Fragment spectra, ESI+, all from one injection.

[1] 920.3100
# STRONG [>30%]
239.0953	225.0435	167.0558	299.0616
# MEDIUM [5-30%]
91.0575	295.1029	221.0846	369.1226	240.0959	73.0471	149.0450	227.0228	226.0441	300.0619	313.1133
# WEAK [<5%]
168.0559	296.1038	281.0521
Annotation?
Reads as siloxane background ion. (p = 0.95). Elutes at 399 s.

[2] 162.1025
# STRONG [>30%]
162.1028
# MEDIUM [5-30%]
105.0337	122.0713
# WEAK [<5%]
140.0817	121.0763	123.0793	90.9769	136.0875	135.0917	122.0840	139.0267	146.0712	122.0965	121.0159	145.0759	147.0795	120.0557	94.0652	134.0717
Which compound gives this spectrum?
C9H12N3+; most likely C9H11N3 as [M+H]+. No structure assigned. Elutes at 401 s.

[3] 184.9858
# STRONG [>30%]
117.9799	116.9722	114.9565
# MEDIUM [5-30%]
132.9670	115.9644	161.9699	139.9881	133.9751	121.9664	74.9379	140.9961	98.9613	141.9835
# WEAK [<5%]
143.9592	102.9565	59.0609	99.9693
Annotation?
Reads as inorganic or metal-containing ion. (p = 0.80). Elutes at 397 s.

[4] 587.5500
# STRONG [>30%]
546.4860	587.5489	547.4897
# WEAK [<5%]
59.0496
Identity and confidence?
Ion formula C36H72N2NaO2+; adduct and structure open. Another ion of the same compound would help confirm this. Much of the strong signal is not assigned to this ion. Elutes at 404 s.

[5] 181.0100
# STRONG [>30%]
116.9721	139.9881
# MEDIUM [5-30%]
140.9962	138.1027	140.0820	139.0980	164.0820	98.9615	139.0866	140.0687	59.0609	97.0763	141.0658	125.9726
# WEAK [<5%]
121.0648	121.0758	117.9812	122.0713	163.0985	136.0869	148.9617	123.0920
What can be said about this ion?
Unassigned. Elutes at 402 s.

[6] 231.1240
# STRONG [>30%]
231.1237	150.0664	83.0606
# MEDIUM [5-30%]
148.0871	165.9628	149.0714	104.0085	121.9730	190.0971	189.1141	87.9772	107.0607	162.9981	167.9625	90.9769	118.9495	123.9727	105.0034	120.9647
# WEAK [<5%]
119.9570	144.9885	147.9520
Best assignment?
C12H15N4O+; most likely C12H14N4O as [M+H]+. No structure assigned. A better scan would help confirm this. (p = 0.88). Elutes at 390 s.
Assigned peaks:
- 83.0606 C4H7N2+
- 107.0607 C6H7N2+
- 148.0871 C8H10N3+
- 149.0714 C8H9N2O+
- 150.0664 C7H8N3O+
- 189.1141 C10H13N4+
- 190.0971 C10H12N3O+
- 231.1237 C12H15N4O+ (precursor)

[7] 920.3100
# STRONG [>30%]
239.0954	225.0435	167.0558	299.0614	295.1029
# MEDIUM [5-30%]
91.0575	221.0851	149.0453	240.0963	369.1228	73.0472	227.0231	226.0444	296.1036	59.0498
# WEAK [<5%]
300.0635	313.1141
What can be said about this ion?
Reads as siloxane background ion. (p = 0.95). Elutes at 388 s.

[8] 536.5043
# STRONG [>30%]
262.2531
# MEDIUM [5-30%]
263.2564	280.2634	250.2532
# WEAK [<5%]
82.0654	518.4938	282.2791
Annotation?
Tentatively the lipid Cer 34:2;O2 (C34H65NO3, [M+H]+). (p = 0.54). Elutes at 389 s.
Assigned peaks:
- 82.0654 C5H8N+
- 250.2532 C17H32N+
- 262.2531 C18H32N+
- 280.2634 C18H34NO+
- 518.4938 C34H64NO2+

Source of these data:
Organism: Homo sapiens
MS platform: Q Exactive
Study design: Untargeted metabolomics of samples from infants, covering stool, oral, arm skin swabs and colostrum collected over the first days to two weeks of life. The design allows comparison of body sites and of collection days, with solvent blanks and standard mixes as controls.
Time: day 2
Material: feces
Method: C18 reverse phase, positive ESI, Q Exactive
Extract: ethanol-water (9:1)
Accession: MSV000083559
